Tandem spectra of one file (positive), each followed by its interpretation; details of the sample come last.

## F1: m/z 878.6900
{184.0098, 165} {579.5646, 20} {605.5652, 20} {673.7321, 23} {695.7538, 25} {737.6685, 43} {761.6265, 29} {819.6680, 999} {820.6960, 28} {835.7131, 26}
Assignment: Tentative composition C52H97NO7P+. A better scan would help confirm this. (p = 0.73). RT 60.5 min.
Peak assignments: 819.6680 C50H92O6P+ (loss of C2H5NO)

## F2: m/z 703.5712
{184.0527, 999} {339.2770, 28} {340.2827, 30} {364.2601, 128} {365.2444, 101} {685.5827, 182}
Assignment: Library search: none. Ranked ion formulas (unconfirmed): C39H80N2O6P+, score 0.17. RT 60.4 min.

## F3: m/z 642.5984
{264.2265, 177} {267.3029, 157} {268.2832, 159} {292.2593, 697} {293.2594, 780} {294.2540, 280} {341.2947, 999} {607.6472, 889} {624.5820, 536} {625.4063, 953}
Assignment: Tentative composition C39H80NO5+. A better scan would help confirm this. RT 60.3 min.

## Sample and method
Species: Homo sapiens
Mass spectrometer: LTQ Orbitrap Velos
Preparation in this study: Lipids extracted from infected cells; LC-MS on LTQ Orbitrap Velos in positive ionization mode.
Run details: method: lipidomics, positive ionization, LTQ Orbitrap Velos; treatment: icSARS-CoV infection; dose: MOI 5; material: cells; strain: 2B4; time: 60 h post-infection
Data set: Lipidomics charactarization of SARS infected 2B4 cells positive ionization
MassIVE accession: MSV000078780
